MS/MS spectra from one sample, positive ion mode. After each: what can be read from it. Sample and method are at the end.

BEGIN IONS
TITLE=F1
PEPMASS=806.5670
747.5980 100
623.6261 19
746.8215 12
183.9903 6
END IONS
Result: Ion formula probably C46H81NO8P+. RT 53.8 min.

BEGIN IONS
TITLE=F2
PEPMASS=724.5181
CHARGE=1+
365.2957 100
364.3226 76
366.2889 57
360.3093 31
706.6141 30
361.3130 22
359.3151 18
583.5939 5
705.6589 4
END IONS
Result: Ion formula probably C41H73NO7P+. The selected precursor is its M+2 isotope peak. Confidence 0.57. RT 53.2 min.

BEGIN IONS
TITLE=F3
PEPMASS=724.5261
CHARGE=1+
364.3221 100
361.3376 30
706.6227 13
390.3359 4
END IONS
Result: The ion is C41H75NO7P+. A better scan would help confirm this. RT 55.0 min.

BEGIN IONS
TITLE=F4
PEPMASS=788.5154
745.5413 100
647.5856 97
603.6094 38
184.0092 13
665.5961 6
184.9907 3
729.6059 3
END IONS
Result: Ion formula probably C43H76NNaO8P+. A better scan would help confirm this. Some main peaks are unassigned, so the spectrum may be mixed. RT 54.0 min.

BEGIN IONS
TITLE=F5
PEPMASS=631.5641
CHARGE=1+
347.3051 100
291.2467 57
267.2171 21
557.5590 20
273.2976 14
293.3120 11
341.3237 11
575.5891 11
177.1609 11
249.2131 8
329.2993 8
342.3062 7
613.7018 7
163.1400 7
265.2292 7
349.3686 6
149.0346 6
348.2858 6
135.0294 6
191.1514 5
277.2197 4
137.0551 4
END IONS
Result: Ion formula probably C41H75O4+. A better scan would help confirm this. RT 53.1 min.

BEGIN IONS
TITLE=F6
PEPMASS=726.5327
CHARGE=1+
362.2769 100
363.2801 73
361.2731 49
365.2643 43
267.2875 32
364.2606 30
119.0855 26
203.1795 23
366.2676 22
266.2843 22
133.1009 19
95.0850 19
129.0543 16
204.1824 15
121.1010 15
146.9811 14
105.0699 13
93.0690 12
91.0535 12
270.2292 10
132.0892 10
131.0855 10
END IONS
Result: Ion formula probably C41H75NO7P+. The selected precursor is its M+2 isotope peak. Confidence 0.67. RT 55.3 min.

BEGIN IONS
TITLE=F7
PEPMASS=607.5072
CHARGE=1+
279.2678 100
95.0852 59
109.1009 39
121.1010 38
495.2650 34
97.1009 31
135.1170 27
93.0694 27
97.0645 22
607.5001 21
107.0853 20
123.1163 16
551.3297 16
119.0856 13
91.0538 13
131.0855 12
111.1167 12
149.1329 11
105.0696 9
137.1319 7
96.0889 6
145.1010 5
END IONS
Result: Ion formula probably C41H67O3+. RT 54.6 min.
Peaks:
  279.2678 = C19H35O+
  149.1329 = C11H17+
  145.1010 = C11H13+
  137.1319 = C10H17+
  135.1170 = C10H15+
  131.0855 = C10H11+
  123.1163 = C9H15+
  121.1010 = C9H13+
  119.0856 = C9H11+
  111.1167 = C8H15+
  109.1009 = C8H13+
  107.0853 = C8H11+
  105.0696 = C8H9+
  97.1009 = C7H13+
  97.0645 = C6H9O+
  95.0852 = C7H11+
  93.0694 = C7H9+
  91.0538 = C7H7+

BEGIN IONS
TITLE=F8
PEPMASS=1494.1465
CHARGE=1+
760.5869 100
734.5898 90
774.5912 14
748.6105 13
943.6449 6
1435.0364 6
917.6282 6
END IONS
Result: Ion formula probably C80H164N2NaO16P2+. This ion alone may not settle the call. Some main peaks are unassigned, so the spectrum may be mixed. RT 55.4 min.

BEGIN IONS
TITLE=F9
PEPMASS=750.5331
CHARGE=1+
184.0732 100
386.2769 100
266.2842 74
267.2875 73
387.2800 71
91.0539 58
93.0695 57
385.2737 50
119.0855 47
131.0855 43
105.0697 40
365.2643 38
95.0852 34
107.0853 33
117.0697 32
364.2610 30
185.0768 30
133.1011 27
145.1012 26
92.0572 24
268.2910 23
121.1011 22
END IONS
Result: Small ions: 145.1012 C11H13+, 133.1011 C10H13+, 131.0855 C10H11+, 121.1011 C9H13+, 119.0855 C9H11+, 117.0697 C9H9+, 107.0853 C8H11+, 105.0697 C8H9+, 95.0852 C7H11+, 93.0695 C7H9+, 91.0539 C7H7+. RT 54.6 min.

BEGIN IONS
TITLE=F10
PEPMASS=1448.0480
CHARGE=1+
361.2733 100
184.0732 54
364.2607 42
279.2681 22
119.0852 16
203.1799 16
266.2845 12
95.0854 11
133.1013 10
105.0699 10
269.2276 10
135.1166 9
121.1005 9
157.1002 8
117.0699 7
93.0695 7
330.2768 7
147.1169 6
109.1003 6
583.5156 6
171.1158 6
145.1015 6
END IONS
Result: A weak lead: PE O-36:5, C41H74NO7P, [2M+H]+. This ion alone may not settle the call. Confidence 0.52. RT 55.3 min.
Peaks:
  364.2607 = C18H39NO4P+
  361.2733 = C23H37O3+
  279.2681 = C19H35O+
  266.2845 = C18H36N+
  203.1799 = C15H23+
  184.0732 = C5H15NO4P+
  171.1158 = C13H15+
  157.1002 = C12H13+
  147.1169 = C11H15+
  145.1015 = C11H13+
  135.1166 = C10H15+
  133.1013 = C10H13+
  121.1005 = C9H13+
  119.0852 = C9H11+
  117.0699 = C9H9+
  109.1003 = C8H13+
  105.0699 = C8H9+
  95.0854 = C7H11+
  93.0695 = C7H9+

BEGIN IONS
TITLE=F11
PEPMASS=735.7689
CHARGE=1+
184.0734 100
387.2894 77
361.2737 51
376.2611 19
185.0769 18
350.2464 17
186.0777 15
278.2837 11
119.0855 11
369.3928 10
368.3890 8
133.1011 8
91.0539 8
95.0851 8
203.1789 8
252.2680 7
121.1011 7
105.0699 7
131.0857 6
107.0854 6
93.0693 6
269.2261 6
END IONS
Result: Small ions: 133.1011 C10H13+, 131.0857 C10H11+, 121.1011 C9H13+, 119.0855 C9H11+, 107.0854 C8H11+, 105.0699 C8H9+, 95.0851 C7H11+, 93.0693 C7H9+, 91.0539 C7H7+. RT 54.1 min.

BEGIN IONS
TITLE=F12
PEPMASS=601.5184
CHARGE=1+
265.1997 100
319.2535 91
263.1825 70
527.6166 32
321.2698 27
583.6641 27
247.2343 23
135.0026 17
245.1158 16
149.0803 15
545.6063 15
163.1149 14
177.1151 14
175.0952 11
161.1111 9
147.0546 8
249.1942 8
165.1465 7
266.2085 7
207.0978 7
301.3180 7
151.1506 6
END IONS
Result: Ion formula probably C39H69O4+. A better scan would help confirm this. RT 54.3 min.

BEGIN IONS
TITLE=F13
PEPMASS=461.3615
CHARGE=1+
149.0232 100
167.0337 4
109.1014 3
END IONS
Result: Tentatively 1-O-decyl 2-O-(9-methyldecyl) benzene-1,2-dicarboxylate, CCCCCCCCCCOC(=O)c1ccccc1C(=O)OCCCCCCCCC(C)C or a related isomer (C29H48O4, [M+H]+). Confidence 0.52. RT 53.8 min.
Chance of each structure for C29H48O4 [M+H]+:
  1-O-decyl 2-O-undecyl benzene-1,2-dicarboxylate, CCCCCCCCCCCOC(=O)c1ccccc1C(=O)OCCCCCCCCCC 0.25
  CCCCCCCCCCCCCCOC(=O)c1ccccc1C(=O)OC(C(C)C)C(C)C 0.04
  2-O-heptan-2-yl 1-O-tetradecyl benzene-1,2-dicarboxylate, CCCCCCCCCCCCCCOC(=O)c1ccccc1C(=O)OC(C)CCCCC 0.03
  1-O-decyl 2-O-(9-methyldecyl) benzene-1,2-dicarboxylate, CCCCCCCCCCOC(=O)c1ccccc1C(=O)OCCCCCCCCC(C)C 0.03
  none of these 0.65
Peaks:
  149.0232 = C8H5O3+

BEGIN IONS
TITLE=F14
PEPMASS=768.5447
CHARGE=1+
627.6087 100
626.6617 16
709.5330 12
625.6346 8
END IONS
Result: The ion is C43H77NO8P+. The selected precursor is its M+2 isotope peak. RT 53.9 min.

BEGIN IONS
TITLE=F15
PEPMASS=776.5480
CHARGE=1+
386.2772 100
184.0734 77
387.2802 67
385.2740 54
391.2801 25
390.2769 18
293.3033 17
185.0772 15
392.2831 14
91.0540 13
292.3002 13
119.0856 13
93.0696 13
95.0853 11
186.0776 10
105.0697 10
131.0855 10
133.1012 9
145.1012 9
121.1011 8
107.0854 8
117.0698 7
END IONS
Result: Ion formula probably C45H77NO7P+. The selected precursor is its M+2 isotope peak. Confidence 0.77. RT 55.0 min.

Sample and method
Species: Homo sapiens
Instrument: LTQ Orbitrap Velos
Study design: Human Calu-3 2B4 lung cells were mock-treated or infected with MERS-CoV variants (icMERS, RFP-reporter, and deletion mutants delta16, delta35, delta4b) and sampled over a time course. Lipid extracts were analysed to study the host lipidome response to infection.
Material: Calu-3 2B4 cells
Time: 0 hours
Method: lipidomics, positive mode
Treatment: MERS-CoV delta35 mutant infection
Study: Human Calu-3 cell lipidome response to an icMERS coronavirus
